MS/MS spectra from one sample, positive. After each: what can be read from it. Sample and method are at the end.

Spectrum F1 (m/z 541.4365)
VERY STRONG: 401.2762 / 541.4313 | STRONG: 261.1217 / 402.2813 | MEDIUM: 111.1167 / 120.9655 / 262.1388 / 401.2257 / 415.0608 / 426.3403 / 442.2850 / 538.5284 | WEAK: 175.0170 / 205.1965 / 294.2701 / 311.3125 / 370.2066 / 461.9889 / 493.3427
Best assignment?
Ion formula probably C30H63NaO4P+. Another ion of the same compound would help confirm this. RT = 10.2 min

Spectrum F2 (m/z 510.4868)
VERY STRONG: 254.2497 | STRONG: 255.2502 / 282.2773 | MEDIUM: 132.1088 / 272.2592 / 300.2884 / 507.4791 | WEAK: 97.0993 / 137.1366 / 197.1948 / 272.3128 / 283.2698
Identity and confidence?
Formula candidates: C32H64NO3+ (41% of fragment height). Assuming C32H64NO3+: main product ions: 300.2884 C18H38NO2+, 282.2773 C18H36NO+, 272.2592 C16H34NO2+, 254.2497 C16H32NO+. RT = 10.2 min

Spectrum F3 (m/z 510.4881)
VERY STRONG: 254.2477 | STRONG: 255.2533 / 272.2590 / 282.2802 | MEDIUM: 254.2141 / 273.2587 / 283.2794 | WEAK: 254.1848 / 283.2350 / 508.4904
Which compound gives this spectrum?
Formula candidates: C32H64NO3+ (47% of fragment height). If right, neutral C32H63NO3, [M+H]+. Assuming C32H64NO3+: fragments: 282.2802 C18H36NO+, 273.2587 C20H33+, 272.2590 C16H34NO2+, 254.2477 C16H32NO+. RT = 10.3 min

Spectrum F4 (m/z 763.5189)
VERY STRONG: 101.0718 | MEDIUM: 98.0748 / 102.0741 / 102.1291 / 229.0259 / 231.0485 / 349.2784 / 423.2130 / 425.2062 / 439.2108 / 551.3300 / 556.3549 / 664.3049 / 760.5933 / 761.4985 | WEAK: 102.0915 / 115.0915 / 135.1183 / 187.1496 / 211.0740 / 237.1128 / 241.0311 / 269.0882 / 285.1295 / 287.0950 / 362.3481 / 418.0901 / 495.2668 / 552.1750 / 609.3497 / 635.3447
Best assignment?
Low-mass fragments fit 102.1291 C6H16N+, 101.0718 C4H9N2O+. RT = 10.3 min

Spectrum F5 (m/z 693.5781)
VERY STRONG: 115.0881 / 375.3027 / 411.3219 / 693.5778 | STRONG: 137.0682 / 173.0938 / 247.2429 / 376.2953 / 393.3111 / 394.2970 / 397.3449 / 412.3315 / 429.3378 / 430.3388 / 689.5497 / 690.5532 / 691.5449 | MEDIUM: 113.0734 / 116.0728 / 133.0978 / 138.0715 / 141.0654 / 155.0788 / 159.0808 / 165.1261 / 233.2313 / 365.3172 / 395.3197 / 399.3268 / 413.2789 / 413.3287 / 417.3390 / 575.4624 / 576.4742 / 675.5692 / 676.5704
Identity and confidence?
Neutral losses: H2O to 675.5692. RT = 10.4 min

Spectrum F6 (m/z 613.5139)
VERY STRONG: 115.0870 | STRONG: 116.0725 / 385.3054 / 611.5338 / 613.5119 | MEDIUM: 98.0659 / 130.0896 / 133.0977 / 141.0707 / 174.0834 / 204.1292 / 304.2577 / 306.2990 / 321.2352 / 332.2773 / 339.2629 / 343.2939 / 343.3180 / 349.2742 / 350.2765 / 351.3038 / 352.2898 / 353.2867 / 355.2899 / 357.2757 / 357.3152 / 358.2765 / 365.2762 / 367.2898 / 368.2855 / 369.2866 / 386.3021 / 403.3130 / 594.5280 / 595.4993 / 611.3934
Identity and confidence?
Low-mass fragments fit 141.0707 C11H9+, 115.0870 C5H11N2O+. RT = 10.4 min

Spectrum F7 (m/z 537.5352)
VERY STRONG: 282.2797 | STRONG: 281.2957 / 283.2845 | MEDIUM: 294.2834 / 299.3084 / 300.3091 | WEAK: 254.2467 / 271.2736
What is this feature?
Tentatively N-[2-(hexadecanoylamino)ethyl]hexadecanamide, CCCCCCCCCCCCCCCC(=O)NCCNC(=O)CCCCCCCCCCCCCCC or a related isomer (C34H68N2O2, [M+H]+). Likely class: Fatty Acyls. Confidence 0.66. RT = 10.4 min.
Peak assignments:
m/z 281.2957 C18H37N2+
m/z 282.2797 C18H36NO+
Chance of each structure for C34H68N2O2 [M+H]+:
N-[2-(hexadecanoylamino)ethyl]hexadecanamide, CCCCCCCCCCCCCCCC(=O)NCCNC(=O)CCCCCCCCCCCCCCC (66%)
something else (34%)

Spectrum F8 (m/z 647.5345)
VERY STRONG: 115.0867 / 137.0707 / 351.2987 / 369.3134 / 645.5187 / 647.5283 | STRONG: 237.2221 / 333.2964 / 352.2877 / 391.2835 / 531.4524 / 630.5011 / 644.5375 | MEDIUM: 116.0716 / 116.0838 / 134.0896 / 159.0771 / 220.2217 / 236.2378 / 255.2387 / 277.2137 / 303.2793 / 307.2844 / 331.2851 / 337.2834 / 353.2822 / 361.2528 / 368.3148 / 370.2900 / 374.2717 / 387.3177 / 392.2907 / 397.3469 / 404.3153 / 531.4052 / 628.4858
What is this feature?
Formula candidates: C39H71N2O5+ (81% of fragment height). If right, neutral C39H70N2O5, [M+H]+. Assuming C39H71N2O5+: peaks explained: 531.4052 C33H55O5+, 404.3153 C25H42NO3+, 397.3469 C28H45O+, 391.2835 C24H39O4+, 374.2717 C23H36NO3+, 368.3148 C22H42NO3+, 351.2987 C21H39N2O2+, 337.2834 C20H37N2O2+, 331.2851 C19H39O4+, 303.2793 C20H35N2+, 277.2137 C13H29N2O4+, 237.2221 C16H29O+, 236.2378 C16H30N+, 159.0771 C6H11N2O3+, 137.0707 C7H9N2O+, 116.0716 C5H10NO2+, 115.0867 C5H11N2O+. RT = 10.4 min

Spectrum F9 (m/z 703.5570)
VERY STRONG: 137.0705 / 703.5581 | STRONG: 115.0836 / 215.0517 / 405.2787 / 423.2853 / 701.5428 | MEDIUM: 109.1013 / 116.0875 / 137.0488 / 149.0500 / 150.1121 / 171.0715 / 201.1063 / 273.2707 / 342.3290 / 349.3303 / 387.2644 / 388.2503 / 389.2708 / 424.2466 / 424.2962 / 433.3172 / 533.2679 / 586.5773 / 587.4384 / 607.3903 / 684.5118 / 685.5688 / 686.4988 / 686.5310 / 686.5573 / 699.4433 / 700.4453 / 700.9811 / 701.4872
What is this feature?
Neutral losses: NH3 to 686.5310. Low-mass fragments fit 150.1121 C6H16NO3+, 109.1013 C8H13+. RT = 10.4 min

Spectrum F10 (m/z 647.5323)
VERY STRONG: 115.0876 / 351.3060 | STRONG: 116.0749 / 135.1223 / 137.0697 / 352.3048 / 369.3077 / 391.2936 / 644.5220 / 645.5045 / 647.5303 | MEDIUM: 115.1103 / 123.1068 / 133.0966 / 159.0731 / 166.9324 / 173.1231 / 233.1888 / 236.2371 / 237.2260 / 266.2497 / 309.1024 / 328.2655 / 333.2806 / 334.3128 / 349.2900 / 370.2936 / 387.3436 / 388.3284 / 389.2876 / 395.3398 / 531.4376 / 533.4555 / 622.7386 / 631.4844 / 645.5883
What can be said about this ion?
Ion formula probably C39H71N2O5+. A better scan would help confirm this. Confidence 0.75. RT = 10.5 min.
Peak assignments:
m/z 115.0876 C5H11N2O+
m/z 133.0966 C5H13N2O2+
m/z 233.1888 C16H25O+
m/z 236.2371 C16H30N+
m/z 266.2497 C17H32NO+
m/z 328.2655 C22H34NO+
m/z 333.2806 C22H37O2+
m/z 334.3128 C22H40NO+
m/z 349.2900 C26H37+
m/z 351.3060 C26H39+
m/z 370.2936 C21H40NO4+
m/z 391.2936 C23H39N2O3+
m/z 531.4376 C34H59O4+ (loss of C5H12N2O)
m/z 533.4555 C34H61O4+ (loss of C5H10N2O)
m/z 647.5303 C39H71N2O5+ precursor
Chance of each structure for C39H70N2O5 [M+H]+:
CCC=CCC=CCC=CCCCCCCCC(=O)OC(CCCCCCCC)CCCCCCC(=O)NC(CCCN)C(=O)O (27%)
something else (73%)

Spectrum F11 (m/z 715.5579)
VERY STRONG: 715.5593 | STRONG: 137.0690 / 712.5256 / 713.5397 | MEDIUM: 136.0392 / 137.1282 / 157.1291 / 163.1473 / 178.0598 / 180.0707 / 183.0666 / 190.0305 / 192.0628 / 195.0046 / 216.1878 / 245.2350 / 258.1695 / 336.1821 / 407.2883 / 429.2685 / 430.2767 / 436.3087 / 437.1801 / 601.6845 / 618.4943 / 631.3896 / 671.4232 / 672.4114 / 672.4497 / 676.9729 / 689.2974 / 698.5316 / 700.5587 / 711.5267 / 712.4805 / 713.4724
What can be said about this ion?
Neutral losses: NH3 to 698.5316. RT = 10.6 min

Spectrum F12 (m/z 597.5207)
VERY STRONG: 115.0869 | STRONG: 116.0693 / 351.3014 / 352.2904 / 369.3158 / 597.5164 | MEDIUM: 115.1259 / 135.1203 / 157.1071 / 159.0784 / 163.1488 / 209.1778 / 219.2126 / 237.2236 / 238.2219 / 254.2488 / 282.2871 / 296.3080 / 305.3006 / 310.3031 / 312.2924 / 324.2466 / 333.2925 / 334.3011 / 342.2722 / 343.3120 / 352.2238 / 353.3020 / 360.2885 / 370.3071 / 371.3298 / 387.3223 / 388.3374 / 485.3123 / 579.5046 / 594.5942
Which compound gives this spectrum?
Low-mass fragments fit 163.1488 C12H19+, 115.0869 C5H11N2O+. RT = 10.7 min

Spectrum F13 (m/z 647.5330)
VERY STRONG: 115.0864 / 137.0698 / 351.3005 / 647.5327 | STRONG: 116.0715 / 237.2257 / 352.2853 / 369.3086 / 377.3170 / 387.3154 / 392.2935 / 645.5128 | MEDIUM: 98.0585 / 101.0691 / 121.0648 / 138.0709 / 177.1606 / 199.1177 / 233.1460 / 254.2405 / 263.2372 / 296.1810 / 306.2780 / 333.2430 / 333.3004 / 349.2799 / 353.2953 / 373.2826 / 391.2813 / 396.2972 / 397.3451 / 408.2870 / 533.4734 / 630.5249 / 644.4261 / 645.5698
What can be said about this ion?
Low-mass fragments fit 116.0715 C5H10NO2+, 115.0864 C5H11N2O+. RT = 10.7 min

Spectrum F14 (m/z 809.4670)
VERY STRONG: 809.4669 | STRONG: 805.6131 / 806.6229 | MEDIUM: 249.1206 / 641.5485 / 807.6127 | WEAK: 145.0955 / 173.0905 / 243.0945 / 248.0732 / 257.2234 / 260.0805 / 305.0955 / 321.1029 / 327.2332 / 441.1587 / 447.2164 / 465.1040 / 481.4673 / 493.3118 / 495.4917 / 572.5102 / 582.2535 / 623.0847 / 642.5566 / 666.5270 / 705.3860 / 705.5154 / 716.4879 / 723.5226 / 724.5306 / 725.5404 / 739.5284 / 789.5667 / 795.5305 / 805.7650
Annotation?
Ion formula probably C42H75KO10P+. Another ion of the same compound would help confirm this. RT = 10.8 min

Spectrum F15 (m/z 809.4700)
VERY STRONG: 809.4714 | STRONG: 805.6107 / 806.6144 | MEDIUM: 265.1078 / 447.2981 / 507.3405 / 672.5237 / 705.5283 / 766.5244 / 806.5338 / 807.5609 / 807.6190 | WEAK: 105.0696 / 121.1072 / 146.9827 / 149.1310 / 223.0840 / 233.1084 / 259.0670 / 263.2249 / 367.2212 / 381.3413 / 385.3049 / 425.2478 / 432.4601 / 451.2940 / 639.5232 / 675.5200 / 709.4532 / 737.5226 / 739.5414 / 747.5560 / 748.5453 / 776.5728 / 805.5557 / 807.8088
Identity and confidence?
Ion formula probably C42H75KO10P+. Another ion of the same compound would help confirm this. RT = 10.8 min

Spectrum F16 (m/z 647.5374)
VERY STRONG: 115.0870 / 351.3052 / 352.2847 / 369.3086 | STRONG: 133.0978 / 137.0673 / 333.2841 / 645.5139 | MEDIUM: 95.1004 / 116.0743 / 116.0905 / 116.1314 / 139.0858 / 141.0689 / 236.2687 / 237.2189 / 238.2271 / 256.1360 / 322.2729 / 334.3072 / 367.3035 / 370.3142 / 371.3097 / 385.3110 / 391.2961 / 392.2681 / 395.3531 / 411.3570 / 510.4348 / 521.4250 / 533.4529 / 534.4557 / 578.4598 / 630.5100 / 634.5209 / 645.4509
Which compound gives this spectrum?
Ion formula probably C39H71N2O5+. Confidence 0.67. RT = 10.8 min.
Peak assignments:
m/z 115.0870 C5H11N2O+
m/z 133.0978 C5H13N2O2+
m/z 139.0858 C7H11N2O+
m/z 141.0689 C11H9+
m/z 322.2729 C20H36NO2+
m/z 351.3052 C26H39+
m/z 352.2847 C21H38NO3+
m/z 369.3086 C21H41N2O3+
m/z 385.3110 C26H41O2+
m/z 391.2961 C23H39N2O3+
m/z 395.3531 C25H47O3+
m/z 411.3570 C24H47N2O3+
m/z 533.4529 C34H61O4+ (loss of C5H10N2O)
m/z 630.5100 C39H68NO5+ (loss of NH3)
Chance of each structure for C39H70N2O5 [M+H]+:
CCC=CCC=CCC=CCCCCCCCC(=O)OC(CCCCCCCC)CCCCCCC(=O)NC(CCCN)C(=O)O (34%)
something else (66%)

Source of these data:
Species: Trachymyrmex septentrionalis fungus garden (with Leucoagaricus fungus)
Instrument: maXis
Study design: Fungus gardens of the ant Trachymyrmex septentrionalis were collected from colonies at several sites and extracted with dichloromethane-methanol. The study is a survey of fungus garden chemistry by LC-MS/MS, with solvent blanks and standard mixes as controls.
Material: fungus garden
Health: healthy
Method: UPLC C18 reversed phase, maXis Q-TOF, ESI positive
Latitude and longitude as deposited: 34.58 N, 78.45 W
Extract: dichloromethane-methanol 2:1
Setting: North Carolina (colony collection site)
Title: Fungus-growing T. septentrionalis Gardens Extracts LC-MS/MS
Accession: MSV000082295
